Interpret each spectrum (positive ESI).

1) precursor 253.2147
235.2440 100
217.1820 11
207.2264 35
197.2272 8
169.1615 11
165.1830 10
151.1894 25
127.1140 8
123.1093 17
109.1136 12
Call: Ion formula C16H29O2+; adduct and structure open. This scan alone may not settle the call. Much of the strong signal is not assigned to this ion. RT = 16.6 min

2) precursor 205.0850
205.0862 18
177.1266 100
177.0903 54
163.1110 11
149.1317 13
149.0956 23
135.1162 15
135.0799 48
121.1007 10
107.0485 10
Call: Best ion formula, uncertain: C12H13O3+. RT = 16.6 min

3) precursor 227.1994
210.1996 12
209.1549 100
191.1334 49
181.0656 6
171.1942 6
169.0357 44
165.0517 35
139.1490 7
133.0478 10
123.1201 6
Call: Best ion formula, uncertain: C14H27O2+. This scan alone may not settle the call. Much of the strong signal is not assigned to this ion. RT = 16.7 min

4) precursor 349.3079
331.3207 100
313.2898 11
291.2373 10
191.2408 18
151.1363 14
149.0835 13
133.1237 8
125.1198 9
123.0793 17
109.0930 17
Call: Ion formula C23H41O2+; adduct and structure open. This scan alone may not settle the call. Much of the strong signal is not assigned to this ion. RT = 16.7 min

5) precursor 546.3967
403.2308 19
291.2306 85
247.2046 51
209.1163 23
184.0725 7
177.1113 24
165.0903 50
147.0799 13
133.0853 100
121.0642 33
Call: Tentatively CCCCCCCCCc1ccc(OCCOCCOCCOCCOCCOCCOCCO)cc1 or a related isomer (C29H52O8, [M+NH4]+). RT = 16.7 min.
Structure candidates for C29H52O8 [M+NH4]+, most likely first: CCCCCCCCCc1ccc(OCCOCCOCCOCCOCCOCCOCCO)cc1 (0.21); CCCCCCC(C)(C)c1ccc(OCCOCCOCCOCCOCCOCCOCCO)cc1 (0.17); other (0.62)
Peak assignments: m/z 403.2308 C20H35O8+; m/z 291.2306 C19H31O2+; m/z 247.2046 C17H27O+; m/z 209.1163 C12H17O3+; m/z 165.0903 C10H13O2+; m/z 147.0799 C10H11O+; m/z 121.0642 C8H9O+

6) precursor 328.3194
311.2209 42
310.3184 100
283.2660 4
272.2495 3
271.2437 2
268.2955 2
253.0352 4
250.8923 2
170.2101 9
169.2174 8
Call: Best ion formula, uncertain: C20H42NO2+. Much of the strong signal is not assigned to this ion. RT = 16.8 min

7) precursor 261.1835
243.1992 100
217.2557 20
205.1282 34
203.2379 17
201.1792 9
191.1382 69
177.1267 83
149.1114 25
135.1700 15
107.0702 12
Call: Ion formula C17H25O2+; adduct and structure open. This scan alone may not settle the call. Much of the strong signal is not assigned to this ion. RT = 16.8 min

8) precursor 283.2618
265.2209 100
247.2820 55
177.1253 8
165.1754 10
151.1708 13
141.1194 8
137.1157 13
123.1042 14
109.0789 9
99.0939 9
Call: Ion formula C18H35O2+; adduct and structure open. This scan alone may not settle the call. Much of the strong signal is not assigned to this ion. RT = 16.8 min

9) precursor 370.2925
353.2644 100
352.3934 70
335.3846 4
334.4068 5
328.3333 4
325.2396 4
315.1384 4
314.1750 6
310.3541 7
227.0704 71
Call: Ion formula C21H40NO4+; adduct and structure open. This scan alone may not settle the call. Much of the strong signal is not assigned to this ion. RT = 16.9 min

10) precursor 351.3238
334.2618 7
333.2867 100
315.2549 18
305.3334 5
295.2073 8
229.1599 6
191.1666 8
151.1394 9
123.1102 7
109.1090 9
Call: Best ion formula, uncertain: C23H43O2+. This scan alone may not settle the call. Much of the strong signal is not assigned to this ion. RT = 16.9 min

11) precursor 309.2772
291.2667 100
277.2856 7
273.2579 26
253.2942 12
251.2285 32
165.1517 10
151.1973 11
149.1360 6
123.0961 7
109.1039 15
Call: Tentatively the lipid FA 20:2 (C20H36O2, [M+H]+). RT = 17.0 min.
Peak assignments: m/z 291.2667 C20H35O+ loss of H2O

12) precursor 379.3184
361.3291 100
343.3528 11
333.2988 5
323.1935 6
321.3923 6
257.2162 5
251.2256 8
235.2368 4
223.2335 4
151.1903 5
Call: Ion formula C24H43O3+; adduct and structure open. This scan alone may not settle the call. Much of the strong signal is not assigned to this ion. RT = 17.0 min

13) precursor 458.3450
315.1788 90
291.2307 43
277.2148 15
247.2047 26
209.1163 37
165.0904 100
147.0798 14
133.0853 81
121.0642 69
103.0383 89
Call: Tentatively CCCCCCC(C)(C)c1ccc(OCCOCCOCCOCCOCCO)cc1 or a related isomer (C25H44O6, [M+NH4]+). Likely class: Benzene and substituted derivatives. RT = 17.1 min.
Structure candidates for C25H44O6 [M+NH4]+, most likely first: CCCCCCC(C)(C)c1ccc(OCCOCCOCCOCCOCCO)cc1 (0.39); CCCCCCCCCc1ccc(OCCOCCOCCOCCOCCO)cc1 (0.16); other (0.45)
Peak assignments: m/z 315.1788 C16H27O6+; m/z 247.2047 C17H27O+; m/z 209.1163 C12H17O3+; m/z 165.0904 C10H13O2+; m/z 147.0798 C10H11O+; m/z 121.0642 C8H9O+; m/z 103.0383 C4H7O3+

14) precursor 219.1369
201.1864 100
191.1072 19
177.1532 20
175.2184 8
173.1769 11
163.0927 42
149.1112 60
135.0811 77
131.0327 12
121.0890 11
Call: Best ion formula, uncertain: C14H19O2+. This scan alone may not settle the call. Much of the strong signal is not assigned to this ion. RT = 17.1 min

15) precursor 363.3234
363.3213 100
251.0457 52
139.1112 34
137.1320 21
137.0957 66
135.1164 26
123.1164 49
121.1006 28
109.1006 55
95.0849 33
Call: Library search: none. Formula: undetermined. Small ions: 139.1112 C9H15O+, 137.1320 C10H17+, 137.0957 C9H13O+, 135.1164 C10H15+, 123.1164 C9H15+, 121.1006 C9H13+, 109.1006 C8H13+, 95.0849 C7H11+. RT = 17.3 min

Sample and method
Organism or sample type: Homo sapiens
Mass spectrometer: LTQ Orbitrap Velos
Sample metadata: treatment: icMERS-CoV infection; method: lipidomics, positive mode, HSS T3 column, LTQ Orbitrap Velos; extract: MPLEx chloroform phase (lipids); time: 48 h; material: primary human microvascular endothelial cells
Dataset: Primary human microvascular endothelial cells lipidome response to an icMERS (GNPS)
